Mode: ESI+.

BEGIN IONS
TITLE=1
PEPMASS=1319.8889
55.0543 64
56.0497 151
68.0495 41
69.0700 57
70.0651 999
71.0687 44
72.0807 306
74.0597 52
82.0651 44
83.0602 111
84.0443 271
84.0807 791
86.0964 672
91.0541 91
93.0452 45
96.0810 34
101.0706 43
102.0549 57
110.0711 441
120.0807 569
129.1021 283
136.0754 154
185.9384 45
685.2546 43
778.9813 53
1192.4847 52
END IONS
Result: Low-mass fragments fit 136.0754 C8H10NO+, 129.1021 C6H13N2O+, 120.0807 C8H10N+, 110.0711 C5H8N3+, 102.0549 C4H8NO2+, 91.0541 C7H7+, 86.0964 C5H12N+, 84.0807 C5H10N+, 84.0443 C4H6NO+, 83.0602 C4H7N2+, 74.0597 C3H8NO+, 72.0807 C4H10N+, 70.0651 C4H8N+, 69.0700 C5H9+, 56.0497 C3H6N+, 55.0543 C4H7+. Possible markers: 136.0754 (tyrosine immonium), 120.0807 (phenylalanine immonium), 110.0711 (histidine immonium). RT 345 s.

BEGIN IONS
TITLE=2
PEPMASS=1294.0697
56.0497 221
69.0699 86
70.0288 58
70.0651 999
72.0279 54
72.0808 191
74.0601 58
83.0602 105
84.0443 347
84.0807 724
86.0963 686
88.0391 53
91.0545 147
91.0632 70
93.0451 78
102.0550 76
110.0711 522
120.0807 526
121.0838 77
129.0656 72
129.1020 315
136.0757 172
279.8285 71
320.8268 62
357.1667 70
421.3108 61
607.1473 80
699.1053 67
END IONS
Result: Low-mass fragments fit 136.0757 C8H10NO+, 129.1020 C6H13N2O+, 129.0656 C5H9N2O2+, 120.0807 C8H10N+, 110.0711 C5H8N3+, 102.0550 C4H8NO2+, 93.0451 C5H5N2+, 91.0545 C7H7+, 88.0391 C3H6NO2+, 86.0963 C5H12N+, 84.0807 C5H10N+, 84.0443 C4H6NO+, 83.0602 C4H7N2+, 74.0601 C3H8NO+, 72.0808 C4H10N+, 70.0651 C4H8N+, 70.0288 C3H4NO+, 69.0699 C5H9+, 56.0497 C3H6N+. Possible markers: 136.0757 (tyrosine immonium), 120.0807 (phenylalanine immonium), 110.0711 (histidine immonium). RT 363 s.

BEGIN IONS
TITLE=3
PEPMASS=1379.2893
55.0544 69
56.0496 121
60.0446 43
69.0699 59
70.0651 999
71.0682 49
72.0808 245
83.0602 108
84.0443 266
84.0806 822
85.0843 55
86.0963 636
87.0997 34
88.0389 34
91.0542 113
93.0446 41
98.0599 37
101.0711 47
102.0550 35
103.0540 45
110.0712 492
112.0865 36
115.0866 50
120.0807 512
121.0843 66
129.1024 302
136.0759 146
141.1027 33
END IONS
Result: Low-mass fragments fit 136.0759 C8H10NO+, 129.1024 C6H13N2O+, 120.0807 C8H10N+, 115.0866 C5H11N2O+, 110.0712 C5H8N3+, 91.0542 C7H7+, 86.0963 C5H12N+, 84.0806 C5H10N+, 84.0443 C4H6NO+, 83.0602 C4H7N2+, 72.0808 C4H10N+, 70.0651 C4H8N+, 69.0699 C5H9+, 56.0496 C3H6N+, 55.0544 C4H7+. Possible markers: 120.0807 (phenylalanine immonium), 110.0712 (histidine immonium), 86.0963 (leucine or isoleucine immonium). RT 350 s.

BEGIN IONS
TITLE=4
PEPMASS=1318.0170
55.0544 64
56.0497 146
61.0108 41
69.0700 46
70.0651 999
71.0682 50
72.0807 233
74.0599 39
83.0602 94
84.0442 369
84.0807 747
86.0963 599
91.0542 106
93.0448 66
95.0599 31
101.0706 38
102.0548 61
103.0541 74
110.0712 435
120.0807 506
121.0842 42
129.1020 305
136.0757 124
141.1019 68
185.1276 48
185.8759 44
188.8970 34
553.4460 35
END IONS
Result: Low-mass fragments fit 141.1019 C7H13N2O+, 136.0757 C8H10NO+, 129.1020 C6H13N2O+, 120.0807 C8H10N+, 110.0712 C5H8N3+, 103.0541 C8H7+, 102.0548 C4H8NO2+, 93.0448 C5H5N2+, 91.0542 C7H7+, 86.0963 C5H12N+, 84.0807 C5H10N+, 84.0442 C4H6NO+, 83.0602 C4H7N2+, 72.0807 C4H10N+, 70.0651 C4H8N+, 56.0497 C3H6N+, 55.0544 C4H7+. Possible markers: 120.0807 (phenylalanine immonium), 110.0712 (histidine immonium), 86.0963 (leucine or isoleucine immonium). RT 361 s.

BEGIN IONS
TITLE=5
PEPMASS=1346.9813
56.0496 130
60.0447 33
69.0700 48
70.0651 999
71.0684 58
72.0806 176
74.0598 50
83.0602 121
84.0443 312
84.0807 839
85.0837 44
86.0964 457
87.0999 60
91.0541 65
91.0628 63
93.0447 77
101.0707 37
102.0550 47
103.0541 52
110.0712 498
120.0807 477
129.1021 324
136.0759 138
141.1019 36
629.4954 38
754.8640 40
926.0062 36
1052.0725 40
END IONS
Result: Low-mass fragments fit 136.0759 C8H10NO+, 129.1021 C6H13N2O+, 120.0807 C8H10N+, 110.0712 C5H8N3+, 103.0541 C8H7+, 93.0447 C5H5N2+, 91.0541 C7H7+, 86.0964 C5H12N+, 84.0807 C5H10N+, 84.0443 C4H6NO+, 83.0602 C4H7N2+, 74.0598 C3H8NO+, 72.0806 C4H10N+, 70.0651 C4H8N+, 56.0496 C3H6N+. Possible markers: 120.0807 (phenylalanine immonium), 110.0712 (histidine immonium), 86.0964 (leucine or isoleucine immonium). RT 346 s.

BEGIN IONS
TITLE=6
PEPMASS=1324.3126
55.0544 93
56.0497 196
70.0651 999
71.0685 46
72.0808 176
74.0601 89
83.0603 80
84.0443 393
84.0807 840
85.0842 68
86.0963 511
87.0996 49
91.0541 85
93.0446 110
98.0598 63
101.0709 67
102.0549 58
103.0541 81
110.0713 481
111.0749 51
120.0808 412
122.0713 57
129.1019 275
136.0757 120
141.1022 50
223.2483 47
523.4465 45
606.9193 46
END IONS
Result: Low-mass fragments fit 141.1022 C7H13N2O+, 136.0757 C8H10NO+, 129.1019 C6H13N2O+, 122.0713 C6H8N3+, 120.0808 C8H10N+, 110.0713 C5H8N3+, 103.0541 C8H7+, 102.0549 C4H8NO2+, 101.0709 C4H9N2O+, 98.0598 C5H8NO+, 93.0446 C5H5N2+, 91.0541 C7H7+, 86.0963 C5H12N+, 84.0807 C5H10N+, 84.0443 C4H6NO+, 83.0603 C4H7N2+, 74.0601 C3H8NO+, 72.0808 C4H10N+, 70.0651 C4H8N+, 56.0497 C3H6N+, 55.0544 C4H7+. Possible markers: 120.0808 (phenylalanine immonium), 110.0713 (histidine immonium), 86.0963 (leucine or isoleucine immonium). RT 358 s.

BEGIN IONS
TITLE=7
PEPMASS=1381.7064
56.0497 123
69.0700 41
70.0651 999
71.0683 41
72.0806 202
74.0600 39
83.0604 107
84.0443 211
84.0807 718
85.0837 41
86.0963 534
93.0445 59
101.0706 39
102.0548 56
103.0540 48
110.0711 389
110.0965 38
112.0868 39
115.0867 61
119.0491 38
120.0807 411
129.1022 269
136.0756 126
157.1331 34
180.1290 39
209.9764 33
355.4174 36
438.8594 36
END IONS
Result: Low-mass fragments fit 136.0756 C8H10NO+, 129.1022 C6H13N2O+, 120.0807 C8H10N+, 115.0867 C5H11N2O+, 110.0711 C5H8N3+, 102.0548 C4H8NO2+, 93.0445 C5H5N2+, 86.0963 C5H12N+, 84.0807 C5H10N+, 84.0443 C4H6NO+, 83.0604 C4H7N2+, 72.0806 C4H10N+, 70.0651 C4H8N+, 56.0497 C3H6N+. Possible markers: 120.0807 (phenylalanine immonium), 110.0711 (histidine immonium), 86.0963 (leucine or isoleucine immonium). RT 348 s.

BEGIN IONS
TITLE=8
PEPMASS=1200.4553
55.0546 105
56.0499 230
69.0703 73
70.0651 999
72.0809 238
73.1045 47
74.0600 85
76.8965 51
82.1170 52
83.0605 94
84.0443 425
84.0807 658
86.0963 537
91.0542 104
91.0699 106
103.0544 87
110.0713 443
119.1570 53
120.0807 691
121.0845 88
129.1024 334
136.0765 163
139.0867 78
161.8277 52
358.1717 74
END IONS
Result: Low-mass fragments fit 139.0867 C7H11N2O+, 129.1024 C6H13N2O+, 120.0807 C8H10N+, 110.0713 C5H8N3+, 103.0544 C8H7+, 91.0542 C7H7+, 86.0963 C5H12N+, 84.0807 C5H10N+, 84.0443 C4H6NO+, 83.0605 C4H7N2+, 74.0600 C3H8NO+, 72.0809 C4H10N+, 70.0651 C4H8N+, 69.0703 C5H9+, 56.0499 C3H6N+, 55.0546 C4H7+. Possible markers: 120.0807 (phenylalanine immonium), 110.0713 (histidine immonium), 86.0963 (leucine or isoleucine immonium). RT 349 s.

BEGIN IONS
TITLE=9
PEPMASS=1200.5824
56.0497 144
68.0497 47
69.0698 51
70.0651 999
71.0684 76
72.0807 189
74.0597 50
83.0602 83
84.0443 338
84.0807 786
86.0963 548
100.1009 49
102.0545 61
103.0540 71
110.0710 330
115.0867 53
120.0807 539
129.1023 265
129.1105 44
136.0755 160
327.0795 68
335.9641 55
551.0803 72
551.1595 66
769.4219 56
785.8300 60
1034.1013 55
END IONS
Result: Low-mass fragments fit 136.0755 C8H10NO+, 129.1023 C6H13N2O+, 120.0807 C8H10N+, 115.0867 C5H11N2O+, 110.0710 C5H8N3+, 103.0540 C8H7+, 102.0545 C4H8NO2+, 86.0963 C5H12N+, 84.0807 C5H10N+, 84.0443 C4H6NO+, 83.0602 C4H7N2+, 72.0807 C4H10N+, 70.0651 C4H8N+, 69.0698 C5H9+, 56.0497 C3H6N+. Possible markers: 136.0755 (tyrosine immonium), 120.0807 (phenylalanine immonium), 110.0710 (histidine immonium). RT 355 s.

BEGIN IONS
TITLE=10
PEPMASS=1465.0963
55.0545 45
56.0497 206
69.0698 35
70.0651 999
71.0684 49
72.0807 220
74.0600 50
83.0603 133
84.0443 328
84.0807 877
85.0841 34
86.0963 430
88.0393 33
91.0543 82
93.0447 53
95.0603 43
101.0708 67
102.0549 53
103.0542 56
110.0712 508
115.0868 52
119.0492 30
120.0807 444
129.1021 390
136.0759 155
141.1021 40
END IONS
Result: Low-mass fragments fit 136.0759 C8H10NO+, 129.1021 C6H13N2O+, 120.0807 C8H10N+, 115.0868 C5H11N2O+, 110.0712 C5H8N3+, 103.0542 C8H7+, 102.0549 C4H8NO2+, 101.0708 C4H9N2O+, 93.0447 C5H5N2+, 91.0543 C7H7+, 86.0963 C5H12N+, 84.0807 C5H10N+, 84.0443 C4H6NO+, 83.0603 C4H7N2+, 72.0807 C4H10N+, 70.0651 C4H8N+, 56.0497 C3H6N+. Possible markers: 136.0759 (tyrosine immonium), 120.0807 (phenylalanine immonium), 110.0712 (histidine immonium). RT 355 s.

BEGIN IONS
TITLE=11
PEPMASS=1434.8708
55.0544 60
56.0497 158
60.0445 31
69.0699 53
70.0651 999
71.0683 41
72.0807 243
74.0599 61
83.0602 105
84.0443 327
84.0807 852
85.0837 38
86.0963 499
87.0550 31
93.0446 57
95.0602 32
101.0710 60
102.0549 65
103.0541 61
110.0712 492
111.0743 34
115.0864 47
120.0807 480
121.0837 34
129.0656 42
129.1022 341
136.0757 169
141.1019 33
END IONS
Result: Low-mass fragments fit 136.0757 C8H10NO+, 129.1022 C6H13N2O+, 120.0807 C8H10N+, 110.0712 C5H8N3+, 103.0541 C8H7+, 102.0549 C4H8NO2+, 101.0710 C4H9N2O+, 93.0446 C5H5N2+, 86.0963 C5H12N+, 84.0807 C5H10N+, 84.0443 C4H6NO+, 83.0602 C4H7N2+, 74.0599 C3H8NO+, 72.0807 C4H10N+, 70.0651 C4H8N+, 69.0699 C5H9+, 56.0497 C3H6N+, 55.0544 C4H7+. Possible markers: 136.0757 (tyrosine immonium), 120.0807 (phenylalanine immonium), 110.0712 (histidine immonium). RT 352 s.

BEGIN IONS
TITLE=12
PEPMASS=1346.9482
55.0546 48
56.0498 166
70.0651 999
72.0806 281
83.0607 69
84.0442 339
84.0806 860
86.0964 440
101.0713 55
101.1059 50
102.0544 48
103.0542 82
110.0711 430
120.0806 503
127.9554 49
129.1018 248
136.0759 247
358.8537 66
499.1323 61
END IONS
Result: Low-mass fragments fit 136.0759 C8H10NO+, 129.1018 C6H13N2O+, 120.0806 C8H10N+, 110.0711 C5H8N3+, 103.0542 C8H7+, 101.0713 C4H9N2O+, 86.0964 C5H12N+, 84.0806 C5H10N+, 84.0442 C4H6NO+, 83.0607 C4H7N2+, 72.0806 C4H10N+, 70.0651 C4H8N+, 56.0498 C3H6N+. Possible markers: 136.0759 (tyrosine immonium), 120.0806 (phenylalanine immonium), 110.0711 (histidine immonium). RT 375 s.

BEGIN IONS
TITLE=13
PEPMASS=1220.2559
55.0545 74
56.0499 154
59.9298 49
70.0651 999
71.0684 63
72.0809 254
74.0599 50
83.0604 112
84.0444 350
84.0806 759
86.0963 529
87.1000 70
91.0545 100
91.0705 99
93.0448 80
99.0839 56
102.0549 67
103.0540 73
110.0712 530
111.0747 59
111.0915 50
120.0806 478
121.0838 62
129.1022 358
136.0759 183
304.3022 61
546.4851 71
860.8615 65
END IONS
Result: Low-mass fragments fit 136.0759 C8H10NO+, 129.1022 C6H13N2O+, 120.0806 C8H10N+, 110.0712 C5H8N3+, 103.0540 C8H7+, 102.0549 C4H8NO2+, 93.0448 C5H5N2+, 91.0545 C7H7+, 86.0963 C5H12N+, 84.0806 C5H10N+, 84.0444 C4H6NO+, 83.0604 C4H7N2+, 74.0599 C3H8NO+, 72.0809 C4H10N+, 70.0651 C4H8N+, 56.0499 C3H6N+, 55.0545 C4H7+. Possible markers: 136.0759 (tyrosine immonium), 120.0806 (phenylalanine immonium), 110.0712 (histidine immonium). RT 345 s.

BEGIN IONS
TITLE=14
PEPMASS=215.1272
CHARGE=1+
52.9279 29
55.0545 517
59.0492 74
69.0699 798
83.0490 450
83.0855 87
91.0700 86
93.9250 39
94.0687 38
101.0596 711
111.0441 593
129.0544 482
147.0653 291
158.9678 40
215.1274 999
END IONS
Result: Ion C11H19O4+, likely [M+H]+ of C11H18O4; structure open. RT 365 s.
Possible structures for C11H18O4 [M+H]+ (probability): 3,3-dimethyl-1,5-dioxacycloundecane-6,11-dione, CC1(C)COC(=O)CCCCC(=O)OC1, p=0.18 | 1,7-dioxacyclotridecane-8,13-dione, O=C1CCCCC(=O)OCCCCCO1, p=0.15 | something else, p=0.67
Peak assignments: 55.0545 = C4H7+ | 59.0492 = C3H7O+ | 69.0699 = C5H9+ | 83.0490 = C5H7O+ | 83.0855 = C6H11+ | 101.0596 = C5H9O2+ | 111.0441 = C6H7O2+ | 129.0544 = C6H9O3+ | 147.0653 = C6H11O4+ | 215.1274 = C11H19O4+ precursor

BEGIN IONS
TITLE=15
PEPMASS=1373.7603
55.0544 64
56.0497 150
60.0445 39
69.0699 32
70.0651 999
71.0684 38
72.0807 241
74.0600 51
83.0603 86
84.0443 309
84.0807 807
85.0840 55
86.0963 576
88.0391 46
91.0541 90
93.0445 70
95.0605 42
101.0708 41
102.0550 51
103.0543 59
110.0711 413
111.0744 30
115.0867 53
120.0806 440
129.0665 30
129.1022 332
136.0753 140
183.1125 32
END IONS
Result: Low-mass fragments fit 136.0753 C8H10NO+, 129.1022 C6H13N2O+, 120.0806 C8H10N+, 115.0867 C5H11N2O+, 110.0711 C5H8N3+, 103.0543 C8H7+, 102.0550 C4H8NO2+, 93.0445 C5H5N2+, 91.0541 C7H7+, 86.0963 C5H12N+, 84.0807 C5H10N+, 84.0443 C4H6NO+, 83.0603 C4H7N2+, 74.0600 C3H8NO+, 72.0807 C4H10N+, 70.0651 C4H8N+, 56.0497 C3H6N+, 55.0544 C4H7+. Possible markers: 120.0806 (phenylalanine immonium), 110.0711 (histidine immonium), 86.0963 (leucine or isoleucine immonium). RT 359 s.

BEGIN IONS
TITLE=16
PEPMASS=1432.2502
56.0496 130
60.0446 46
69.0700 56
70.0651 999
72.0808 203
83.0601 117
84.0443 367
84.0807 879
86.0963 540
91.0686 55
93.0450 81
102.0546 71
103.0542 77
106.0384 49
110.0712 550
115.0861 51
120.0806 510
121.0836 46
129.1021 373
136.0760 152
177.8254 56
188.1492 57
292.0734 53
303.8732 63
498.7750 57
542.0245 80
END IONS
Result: Low-mass fragments fit 136.0760 C8H10NO+, 129.1021 C6H13N2O+, 120.0806 C8H10N+, 115.0861 C5H11N2O+, 110.0712 C5H8N3+, 103.0542 C8H7+, 102.0546 C4H8NO2+, 93.0450 C5H5N2+, 86.0963 C5H12N+, 84.0807 C5H10N+, 84.0443 C4H6NO+, 83.0601 C4H7N2+, 72.0808 C4H10N+, 70.0651 C4H8N+, 69.0700 C5H9+, 56.0496 C3H6N+. Possible markers: 136.0760 (tyrosine immonium), 120.0806 (phenylalanine immonium), 110.0712 (histidine immonium). RT 371 s.

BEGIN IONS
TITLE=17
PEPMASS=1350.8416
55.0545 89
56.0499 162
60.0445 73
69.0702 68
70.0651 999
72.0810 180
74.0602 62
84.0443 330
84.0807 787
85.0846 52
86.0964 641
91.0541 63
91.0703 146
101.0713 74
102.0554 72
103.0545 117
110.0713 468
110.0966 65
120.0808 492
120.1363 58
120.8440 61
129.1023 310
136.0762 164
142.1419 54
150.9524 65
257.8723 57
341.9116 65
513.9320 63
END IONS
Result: Low-mass fragments fit 129.1023 C6H13N2O+, 120.0808 C8H10N+, 110.0966 C7H12N+, 110.0713 C5H8N3+, 103.0545 C8H7+, 102.0554 C4H8NO2+, 101.0713 C4H9N2O+, 91.0541 C7H7+, 86.0964 C5H12N+, 84.0807 C5H10N+, 84.0443 C4H6NO+, 74.0602 C3H8NO+, 72.0810 C4H10N+, 70.0651 C4H8N+, 69.0702 C5H9+, 60.0445 C2H6NO+, 56.0499 C3H6N+, 55.0545 C4H7+. Possible markers: 120.0808 (phenylalanine immonium), 110.0713 (histidine immonium), 86.0964 (leucine or isoleucine immonium). RT 357 s.

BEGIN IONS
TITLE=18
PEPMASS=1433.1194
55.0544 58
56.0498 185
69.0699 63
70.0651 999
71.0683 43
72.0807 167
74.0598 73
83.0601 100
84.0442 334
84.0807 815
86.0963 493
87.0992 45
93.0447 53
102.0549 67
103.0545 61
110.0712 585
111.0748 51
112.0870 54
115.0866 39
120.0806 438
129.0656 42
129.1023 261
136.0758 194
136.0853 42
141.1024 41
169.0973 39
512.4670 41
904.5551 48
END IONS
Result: Low-mass fragments fit 136.0758 C8H10NO+, 129.1023 C6H13N2O+, 120.0806 C8H10N+, 112.0870 C5H10N3+, 110.0712 C5H8N3+, 103.0545 C8H7+, 102.0549 C4H8NO2+, 93.0447 C5H5N2+, 86.0963 C5H12N+, 84.0807 C5H10N+, 84.0442 C4H6NO+, 83.0601 C4H7N2+, 74.0598 C3H8NO+, 72.0807 C4H10N+, 70.0651 C4H8N+, 69.0699 C5H9+, 56.0498 C3H6N+, 55.0544 C4H7+. Possible markers: 136.0758 (tyrosine immonium), 120.0806 (phenylalanine immonium), 110.0712 (histidine immonium). RT 375 s.

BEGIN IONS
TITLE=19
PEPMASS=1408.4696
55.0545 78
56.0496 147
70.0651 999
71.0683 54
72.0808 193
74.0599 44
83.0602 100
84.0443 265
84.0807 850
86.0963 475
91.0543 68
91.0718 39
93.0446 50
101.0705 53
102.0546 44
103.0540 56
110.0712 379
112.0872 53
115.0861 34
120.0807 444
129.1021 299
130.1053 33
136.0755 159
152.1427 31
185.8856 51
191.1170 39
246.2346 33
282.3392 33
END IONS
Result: Low-mass fragments fit 136.0755 C8H10NO+, 129.1021 C6H13N2O+, 120.0807 C8H10N+, 112.0872 C5H10N3+, 110.0712 C5H8N3+, 103.0540 C8H7+, 101.0705 C4H9N2O+, 93.0446 C5H5N2+, 91.0543 C7H7+, 86.0963 C5H12N+, 84.0807 C5H10N+, 84.0443 C4H6NO+, 83.0602 C4H7N2+, 72.0808 C4H10N+, 70.0651 C4H8N+, 56.0496 C3H6N+, 55.0545 C4H7+. Possible markers: 136.0755 (tyrosine immonium), 120.0807 (phenylalanine immonium), 110.0712 (histidine immonium). RT 362 s.

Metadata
Species: Mus musculus
Mass spectrometer: Q Exactive
Study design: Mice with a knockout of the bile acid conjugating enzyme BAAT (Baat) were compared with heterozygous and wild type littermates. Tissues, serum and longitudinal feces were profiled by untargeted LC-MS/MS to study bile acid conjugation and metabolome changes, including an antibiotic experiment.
Extract: 70% methanol
Material: blood serum
Data set: BAAT knockout mouse metabolome
